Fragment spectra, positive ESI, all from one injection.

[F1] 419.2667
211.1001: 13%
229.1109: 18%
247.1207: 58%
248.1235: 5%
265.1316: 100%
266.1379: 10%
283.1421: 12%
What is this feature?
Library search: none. Formula candidates: C20H40N2O5P+, score 0.08. Elutes at 367 s.

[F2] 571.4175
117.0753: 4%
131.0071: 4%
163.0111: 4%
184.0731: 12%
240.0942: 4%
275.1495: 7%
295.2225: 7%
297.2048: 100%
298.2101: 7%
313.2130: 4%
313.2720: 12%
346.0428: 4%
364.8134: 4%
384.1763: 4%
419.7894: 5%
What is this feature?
Composition C30H60NaO8+; not identified further. A better scan would help confirm this. Elutes at 384 s.
Peaks:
  184.0731 = C9H12O4+•
  275.1495 = C13H23O6+
  313.2720 = C19H37O3+

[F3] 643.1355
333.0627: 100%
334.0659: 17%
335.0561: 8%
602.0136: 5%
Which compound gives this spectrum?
Best ion formula, uncertain: C24H28N8NaO8S2+. Elutes at 232 s.

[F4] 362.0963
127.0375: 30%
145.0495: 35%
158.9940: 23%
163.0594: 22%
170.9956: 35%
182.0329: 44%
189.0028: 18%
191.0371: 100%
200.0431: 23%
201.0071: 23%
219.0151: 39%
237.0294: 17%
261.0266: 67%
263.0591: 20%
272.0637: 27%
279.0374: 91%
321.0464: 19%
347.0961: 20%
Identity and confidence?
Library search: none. No formula scored well. Losses from the precursor: C6H10O5 to 200.0431, C6H12O6 to 182.0329. Elutes at 22 s.

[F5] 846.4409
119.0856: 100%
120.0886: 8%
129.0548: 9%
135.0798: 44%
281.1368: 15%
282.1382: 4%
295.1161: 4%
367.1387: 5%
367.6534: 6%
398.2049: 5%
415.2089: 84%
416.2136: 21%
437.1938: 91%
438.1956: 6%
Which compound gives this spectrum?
Best ion formula, uncertain: C48H64NO12+. This ion alone may not settle the call. Elutes at 349 s.
Peaks:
  119.0856 = C9H11+
  129.0548 = C6H9O3+
  135.0798 = C9H11O+
  295.1161 = C15H19O6+
  367.1387 = C18H23O8+
  437.1938 = C26H29O6+

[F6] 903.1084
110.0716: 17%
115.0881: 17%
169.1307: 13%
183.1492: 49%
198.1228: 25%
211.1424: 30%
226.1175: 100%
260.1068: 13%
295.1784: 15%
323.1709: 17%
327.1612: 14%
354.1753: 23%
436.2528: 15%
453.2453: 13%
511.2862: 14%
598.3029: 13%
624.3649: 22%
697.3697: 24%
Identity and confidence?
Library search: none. No formula scored well. Elutes at 302 s.

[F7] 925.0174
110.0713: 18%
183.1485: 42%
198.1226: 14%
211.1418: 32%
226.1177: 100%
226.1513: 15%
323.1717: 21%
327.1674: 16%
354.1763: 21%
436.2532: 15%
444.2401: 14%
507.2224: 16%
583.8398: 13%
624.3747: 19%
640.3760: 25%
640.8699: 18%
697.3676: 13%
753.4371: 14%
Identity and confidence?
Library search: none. No formula scored well. Small ions: 110.0713 C5H8N3+. Often a marker: 110.0713 (histidine immonium); isomers are possible. Elutes at 303 s.

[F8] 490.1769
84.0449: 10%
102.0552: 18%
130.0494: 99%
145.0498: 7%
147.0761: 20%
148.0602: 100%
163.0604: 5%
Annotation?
Probably not a sample metabolite as such: magnesium adduct ion, MgC17H30N4O11+. Elutes at 19 s.

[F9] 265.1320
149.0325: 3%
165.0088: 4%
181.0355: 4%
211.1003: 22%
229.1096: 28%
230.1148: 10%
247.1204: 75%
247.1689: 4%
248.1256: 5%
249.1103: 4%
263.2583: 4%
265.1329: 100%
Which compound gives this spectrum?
Best ion formula, uncertain: C17H17N2O+. A better scan would help confirm this. Elutes at 365 s.

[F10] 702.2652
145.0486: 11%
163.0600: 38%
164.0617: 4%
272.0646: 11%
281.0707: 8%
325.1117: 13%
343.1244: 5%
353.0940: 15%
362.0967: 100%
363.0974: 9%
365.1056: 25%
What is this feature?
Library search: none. Formula candidates: C37H40N3O11+, score 0.09. Elutes at 36 s.

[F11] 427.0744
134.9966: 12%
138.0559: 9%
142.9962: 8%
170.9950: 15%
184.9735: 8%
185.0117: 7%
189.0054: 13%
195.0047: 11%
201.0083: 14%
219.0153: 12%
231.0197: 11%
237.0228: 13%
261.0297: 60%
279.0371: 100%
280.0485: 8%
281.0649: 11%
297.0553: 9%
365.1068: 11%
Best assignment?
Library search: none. No formula scored well. Elutes at 35 s.

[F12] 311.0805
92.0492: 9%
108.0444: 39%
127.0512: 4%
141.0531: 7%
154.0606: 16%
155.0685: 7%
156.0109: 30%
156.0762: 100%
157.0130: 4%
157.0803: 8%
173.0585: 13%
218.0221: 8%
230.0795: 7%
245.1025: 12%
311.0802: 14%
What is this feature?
[M+H]+ of C12H14N4O4S, probably Sulfadimethoxine, COc1cc(NS(=O)(=O)c2ccc(N)cc2)nc(OC)n1. Class: Benzene and substituted derivatives. Elutes at 231 s.
Ranked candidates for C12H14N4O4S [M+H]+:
  0.79 Sulfadimethoxine, COc1cc(NS(=O)(=O)c2ccc(N)cc2)nc(OC)n1
  0.09 sulphamoprine, COc1cc(OC)nc(NS(=O)(=O)c2ccc(N)cc2)n1
  0.05 Sulfadoxine, COc1ncnc(NS(=O)(=O)c2ccc(N)cc2)c1OC
  0.07 other
Peaks:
  92.0492 = C6H6N+
  108.0444 = C6H6NO+
  154.0606 = C6H8N3O2+
  156.0109 = C6H6NO2S+
  156.0762 = C6H10N3O2+
  173.0585 = C9H7N3O+•
  218.0221 = C6H8N3O4S+ (C6H7N lost)
  245.1025 = C12H13N4O2+ (H2O2S lost)
  311.0802 = precursor

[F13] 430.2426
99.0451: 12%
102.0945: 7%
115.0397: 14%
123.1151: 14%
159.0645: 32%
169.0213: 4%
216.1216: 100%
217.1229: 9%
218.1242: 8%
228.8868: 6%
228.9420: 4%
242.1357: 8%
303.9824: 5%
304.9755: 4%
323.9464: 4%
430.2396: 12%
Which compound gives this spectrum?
Best ion formula, uncertain: C21H36NO8+. A better scan would help confirm this. Elutes at 205 s.

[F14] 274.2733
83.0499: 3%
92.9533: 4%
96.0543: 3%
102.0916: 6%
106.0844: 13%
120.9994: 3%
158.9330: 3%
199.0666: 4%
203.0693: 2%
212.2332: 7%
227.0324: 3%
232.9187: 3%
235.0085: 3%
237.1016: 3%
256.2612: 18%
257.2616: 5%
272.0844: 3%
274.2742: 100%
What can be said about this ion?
Best ion formula, uncertain: C16H36NO2+. Elutes at 318 s.

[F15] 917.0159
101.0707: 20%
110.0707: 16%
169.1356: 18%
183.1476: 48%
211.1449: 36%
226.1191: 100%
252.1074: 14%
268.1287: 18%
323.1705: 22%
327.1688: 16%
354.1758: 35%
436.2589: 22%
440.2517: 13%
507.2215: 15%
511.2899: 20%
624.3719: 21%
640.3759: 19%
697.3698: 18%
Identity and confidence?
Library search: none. No formula scored well. Small ions: 110.0707 C5H8N3+, 101.0707 C4H9N2O+. Often a marker: 110.0707 (histidine immonium); isomers are possible. Elutes at 313 s.

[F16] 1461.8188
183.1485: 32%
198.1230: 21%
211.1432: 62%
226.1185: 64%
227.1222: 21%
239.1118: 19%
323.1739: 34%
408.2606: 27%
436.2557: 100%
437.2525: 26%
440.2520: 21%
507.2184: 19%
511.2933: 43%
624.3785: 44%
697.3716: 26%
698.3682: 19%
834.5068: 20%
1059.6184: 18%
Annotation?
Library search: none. No formula scored well. Elutes at 302 s.

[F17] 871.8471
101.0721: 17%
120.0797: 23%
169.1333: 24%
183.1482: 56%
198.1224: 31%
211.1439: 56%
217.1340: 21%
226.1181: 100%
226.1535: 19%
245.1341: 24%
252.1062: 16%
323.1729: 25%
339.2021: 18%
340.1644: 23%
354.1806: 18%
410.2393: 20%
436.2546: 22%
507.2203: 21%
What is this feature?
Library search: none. No formula scored well. Elutes at 303 s.

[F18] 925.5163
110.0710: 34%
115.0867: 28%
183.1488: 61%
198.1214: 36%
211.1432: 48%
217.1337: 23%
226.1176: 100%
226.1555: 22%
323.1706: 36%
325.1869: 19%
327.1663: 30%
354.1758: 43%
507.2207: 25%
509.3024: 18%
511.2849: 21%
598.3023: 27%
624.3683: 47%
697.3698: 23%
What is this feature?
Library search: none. No formula scored well. Small ions: 115.0867 C5H11N2O+, 110.0710 C5H8N3+. Often a marker: 110.0710 (histidine immonium); isomers are possible. Elutes at 299 s.

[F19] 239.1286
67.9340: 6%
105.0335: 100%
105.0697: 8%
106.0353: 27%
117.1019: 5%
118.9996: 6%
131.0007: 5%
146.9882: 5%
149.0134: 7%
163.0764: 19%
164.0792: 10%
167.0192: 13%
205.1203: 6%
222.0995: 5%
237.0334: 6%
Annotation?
Likely formula C13H18O4 ([M+H]+, ion C13H19O4+). Class: Benzene and substituted derivatives. A better scan would help confirm this. Elutes at 272 s.
Ranked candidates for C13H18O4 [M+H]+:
  0.06 1-(2-hydroxypropoxy)propan-2-yl benzoate, CC(O)COCC(C)OC(=O)c1ccccc1
  0.05 2-(2-hydroxypropoxy)propyl benzoate, CC(O)COC(C)COC(=O)c1ccccc1
  0.04 3-(3-hydroxypropoxy)propyl benzoate, O=C(OCCCOCCCO)c1ccccc1
  0.85 other
Peaks:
  105.0335 = C7H5O+
  105.0697 = C8H9+

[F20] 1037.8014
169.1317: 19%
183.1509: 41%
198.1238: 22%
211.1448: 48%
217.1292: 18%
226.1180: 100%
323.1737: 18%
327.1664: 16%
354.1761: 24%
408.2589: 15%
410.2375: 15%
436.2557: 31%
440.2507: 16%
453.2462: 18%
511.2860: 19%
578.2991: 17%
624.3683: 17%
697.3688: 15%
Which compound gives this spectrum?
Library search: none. No formula scored well. Elutes at 301 s.

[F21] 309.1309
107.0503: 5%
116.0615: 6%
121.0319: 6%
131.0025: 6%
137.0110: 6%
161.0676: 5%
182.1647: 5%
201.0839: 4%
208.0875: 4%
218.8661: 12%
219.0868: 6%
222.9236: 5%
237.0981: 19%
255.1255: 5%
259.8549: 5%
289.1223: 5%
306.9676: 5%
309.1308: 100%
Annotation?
Best ion formula, uncertain: C14H22NaO6+. This ion alone may not settle the call. Elutes at 308 s.

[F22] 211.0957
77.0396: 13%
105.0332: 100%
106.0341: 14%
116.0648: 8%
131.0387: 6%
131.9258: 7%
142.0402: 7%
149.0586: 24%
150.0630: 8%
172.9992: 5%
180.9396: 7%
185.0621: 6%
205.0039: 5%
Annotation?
[M+H]+ of C11H14O4, probably 2-(2-Hydroxyethoxy)ethyl benzoate, O=C(OCCOCCO)c1ccccc1. Class: Benzene and substituted derivatives. A better scan would help confirm this. Elutes at 223 s.
Ranked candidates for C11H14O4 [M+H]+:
  0.71 2-(2-Hydroxyethoxy)ethyl benzoate, O=C(OCCOCCO)c1ccccc1
  0.29 other
Peaks:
  77.0396 = C6H5+ phenyl
  105.0332 = C7H5O+ benzoyl

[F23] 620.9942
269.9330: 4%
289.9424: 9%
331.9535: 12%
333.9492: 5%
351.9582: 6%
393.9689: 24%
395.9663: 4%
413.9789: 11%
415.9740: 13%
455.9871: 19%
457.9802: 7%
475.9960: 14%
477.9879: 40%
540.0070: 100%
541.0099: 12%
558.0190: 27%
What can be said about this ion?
Likely inorganic or metal-containing ion. Elutes at 186 s.

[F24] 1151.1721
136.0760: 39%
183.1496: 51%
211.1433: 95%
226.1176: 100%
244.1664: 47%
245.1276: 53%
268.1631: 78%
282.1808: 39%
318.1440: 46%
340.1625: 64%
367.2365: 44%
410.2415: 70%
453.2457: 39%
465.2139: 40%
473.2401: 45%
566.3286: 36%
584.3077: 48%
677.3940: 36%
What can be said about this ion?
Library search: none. No formula scored well. Small ions: 136.0760 C8H10NO+. Often a marker: 136.0760 (tyrosine immonium); isomers are possible. Elutes at 291 s.

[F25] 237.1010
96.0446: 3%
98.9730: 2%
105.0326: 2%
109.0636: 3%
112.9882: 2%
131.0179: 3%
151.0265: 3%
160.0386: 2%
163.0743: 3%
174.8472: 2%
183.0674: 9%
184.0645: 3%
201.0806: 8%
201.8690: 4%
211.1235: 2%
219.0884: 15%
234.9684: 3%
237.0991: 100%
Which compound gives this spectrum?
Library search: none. No formula scored well. Losses from the precursor: 2 H2O to 201.0806. Small ions: 96.0446 C5H6NO+. Elutes at 308 s.

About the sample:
Organism or sample type: Homo sapiens
Instrument: maXis
Method: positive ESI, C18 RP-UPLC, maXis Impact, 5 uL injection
Extract: methanol-water (4:1)
Material: breast milk
Clinical group: healthy
Accession: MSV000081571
